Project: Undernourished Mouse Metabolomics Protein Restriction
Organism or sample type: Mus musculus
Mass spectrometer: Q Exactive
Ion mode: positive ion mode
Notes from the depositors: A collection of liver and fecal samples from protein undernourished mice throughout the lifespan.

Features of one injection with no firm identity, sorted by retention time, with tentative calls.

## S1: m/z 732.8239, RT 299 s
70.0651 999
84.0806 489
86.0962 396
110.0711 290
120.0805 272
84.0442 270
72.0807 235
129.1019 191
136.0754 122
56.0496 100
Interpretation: Small ions: 136.0754 C8H10NO+, 129.1019 C6H13N2O+, 120.0805 C8H10N+, 110.0711 C5H8N3+, 86.0962 C5H12N+, 84.0806 C5H10N+, 84.0442 C4H6NO+, 72.0807 C4H10N+, 70.0651 C4H8N+, 56.0496 C3H6N+. No confident formula. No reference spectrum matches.

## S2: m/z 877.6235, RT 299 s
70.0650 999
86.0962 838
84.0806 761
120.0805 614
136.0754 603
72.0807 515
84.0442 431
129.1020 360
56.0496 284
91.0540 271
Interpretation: Small ions: 136.0754 C8H10NO+, 129.1020 C6H13N2O+, 120.0805 C8H10N+, 91.0540 C7H7+, 86.0962 C5H12N+, 84.0806 C5H10N+, 84.0442 C4H6NO+, 72.0807 C4H10N+, 70.0650 C4H8N+, 56.0496 C3H6N+. No confident formula. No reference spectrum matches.

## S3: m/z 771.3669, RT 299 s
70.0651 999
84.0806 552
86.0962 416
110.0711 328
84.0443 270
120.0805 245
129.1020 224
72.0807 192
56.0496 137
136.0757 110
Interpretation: Small ions: 136.0757 C8H10NO+, 129.1020 C6H13N2O+, 120.0805 C8H10N+, 110.0711 C5H8N3+, 86.0962 C5H12N+, 84.0806 C5H10N+, 84.0443 C4H6NO+, 72.0807 C4H10N+, 70.0651 C4H8N+, 56.0496 C3H6N+. No confident formula. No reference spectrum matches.

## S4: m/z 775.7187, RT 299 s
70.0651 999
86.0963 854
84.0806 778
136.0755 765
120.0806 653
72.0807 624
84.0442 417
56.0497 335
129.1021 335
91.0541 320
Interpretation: Small ions: 136.0755 C8H10NO+, 129.1021 C6H13N2O+, 120.0806 C8H10N+, 91.0541 C7H7+, 86.0963 C5H12N+, 84.0806 C5H10N+, 84.0442 C4H6NO+, 72.0807 C4H10N+, 70.0651 C4H8N+, 56.0497 C3H6N+. No confident formula. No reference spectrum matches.

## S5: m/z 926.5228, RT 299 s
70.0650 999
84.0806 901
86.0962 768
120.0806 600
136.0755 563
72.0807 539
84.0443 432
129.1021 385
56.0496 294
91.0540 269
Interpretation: Small ions: 136.0755 C8H10NO+, 129.1021 C6H13N2O+, 120.0806 C8H10N+, 91.0540 C7H7+, 86.0962 C5H12N+, 84.0806 C5H10N+, 84.0443 C4H6NO+, 72.0807 C4H10N+, 70.0650 C4H8N+, 56.0496 C3H6N+. No confident formula. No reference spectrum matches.

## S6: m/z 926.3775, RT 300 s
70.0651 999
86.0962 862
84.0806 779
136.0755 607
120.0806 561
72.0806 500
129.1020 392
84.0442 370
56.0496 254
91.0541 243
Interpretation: Small ions: 136.0755 C8H10NO+, 129.1020 C6H13N2O+, 120.0806 C8H10N+, 91.0541 C7H7+, 86.0962 C5H12N+, 84.0806 C5H10N+, 84.0442 C4H6NO+, 72.0806 C4H10N+, 70.0651 C4H8N+, 56.0496 C3H6N+. No confident formula. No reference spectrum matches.

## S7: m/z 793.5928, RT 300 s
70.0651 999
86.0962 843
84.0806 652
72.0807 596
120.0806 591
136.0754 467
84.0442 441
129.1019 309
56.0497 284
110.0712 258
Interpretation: Small ions: 136.0754 C8H10NO+, 129.1019 C6H13N2O+, 120.0806 C8H10N+, 110.0712 C5H8N3+, 86.0962 C5H12N+, 84.0806 C5H10N+, 84.0442 C4H6NO+, 72.0807 C4H10N+, 70.0651 C4H8N+, 56.0497 C3H6N+. No confident formula. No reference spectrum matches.

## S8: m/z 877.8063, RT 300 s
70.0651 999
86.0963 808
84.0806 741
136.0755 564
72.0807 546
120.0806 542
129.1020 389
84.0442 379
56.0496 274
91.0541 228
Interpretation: Small ions: 136.0755 C8H10NO+, 129.1020 C6H13N2O+, 120.0806 C8H10N+, 91.0541 C7H7+, 86.0963 C5H12N+, 84.0806 C5H10N+, 84.0442 C4H6NO+, 72.0807 C4H10N+, 70.0651 C4H8N+, 56.0496 C3H6N+. No confident formula. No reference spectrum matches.

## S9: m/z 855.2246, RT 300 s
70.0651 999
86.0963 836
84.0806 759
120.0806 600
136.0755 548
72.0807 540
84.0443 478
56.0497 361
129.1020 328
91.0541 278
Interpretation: Small ions: 136.0755 C8H10NO+, 129.1020 C6H13N2O+, 120.0806 C8H10N+, 91.0541 C7H7+, 86.0963 C5H12N+, 84.0806 C5H10N+, 84.0443 C4H6NO+, 72.0807 C4H10N+, 70.0651 C4H8N+, 56.0497 C3H6N+. No confident formula. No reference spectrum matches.

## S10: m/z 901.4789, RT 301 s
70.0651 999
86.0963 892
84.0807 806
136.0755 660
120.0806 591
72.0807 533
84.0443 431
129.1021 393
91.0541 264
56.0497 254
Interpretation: Small ions: 136.0755 C8H10NO+, 129.1021 C6H13N2O+, 120.0806 C8H10N+, 91.0541 C7H7+, 86.0963 C5H12N+, 84.0807 C5H10N+, 84.0443 C4H6NO+, 72.0807 C4H10N+, 70.0651 C4H8N+, 56.0497 C3H6N+. No confident formula. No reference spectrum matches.

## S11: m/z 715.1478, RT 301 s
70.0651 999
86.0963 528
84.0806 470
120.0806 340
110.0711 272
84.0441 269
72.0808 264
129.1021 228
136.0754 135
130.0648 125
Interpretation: Small ions: 136.0754 C8H10NO+, 130.0648 C9H8N+, 129.1021 C6H13N2O+, 120.0806 C8H10N+, 110.0711 C5H8N3+, 86.0963 C5H12N+, 84.0806 C5H10N+, 84.0441 C4H6NO+, 72.0808 C4H10N+, 70.0651 C4H8N+. No confident formula. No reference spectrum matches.

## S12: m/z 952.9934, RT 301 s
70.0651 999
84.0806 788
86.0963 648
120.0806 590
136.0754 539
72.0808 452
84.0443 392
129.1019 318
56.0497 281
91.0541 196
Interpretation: Small ions: 136.0754 C8H10NO+, 129.1019 C6H13N2O+, 120.0806 C8H10N+, 91.0541 C7H7+, 86.0963 C5H12N+, 84.0806 C5H10N+, 84.0443 C4H6NO+, 72.0808 C4H10N+, 70.0651 C4H8N+, 56.0497 C3H6N+. No confident formula. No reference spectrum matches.

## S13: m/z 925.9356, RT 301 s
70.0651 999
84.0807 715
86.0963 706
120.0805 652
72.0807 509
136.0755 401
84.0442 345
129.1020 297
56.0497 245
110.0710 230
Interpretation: Small ions: 136.0755 C8H10NO+, 129.1020 C6H13N2O+, 120.0805 C8H10N+, 110.0710 C5H8N3+, 86.0963 C5H12N+, 84.0807 C5H10N+, 84.0442 C4H6NO+, 72.0807 C4H10N+, 70.0651 C4H8N+, 56.0497 C3H6N+. No confident formula. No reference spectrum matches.

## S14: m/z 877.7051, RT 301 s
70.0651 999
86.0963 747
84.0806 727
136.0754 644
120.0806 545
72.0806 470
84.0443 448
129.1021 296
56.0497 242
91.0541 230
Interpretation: Small ions: 136.0754 C8H10NO+, 129.1021 C6H13N2O+, 120.0806 C8H10N+, 91.0541 C7H7+, 86.0963 C5H12N+, 84.0806 C5H10N+, 84.0443 C4H6NO+, 72.0806 C4H10N+, 70.0651 C4H8N+, 56.0497 C3H6N+. No confident formula. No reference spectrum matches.

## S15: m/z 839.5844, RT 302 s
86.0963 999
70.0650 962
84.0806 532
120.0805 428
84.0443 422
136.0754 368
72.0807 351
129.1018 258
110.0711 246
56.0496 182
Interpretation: Small ions: 136.0754 C8H10NO+, 129.1018 C6H13N2O+, 120.0805 C8H10N+, 110.0711 C5H8N3+, 86.0963 C5H12N+, 84.0806 C5H10N+, 84.0443 C4H6NO+, 72.0807 C4H10N+, 70.0650 C4H8N+, 56.0496 C3H6N+. No confident formula. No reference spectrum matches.
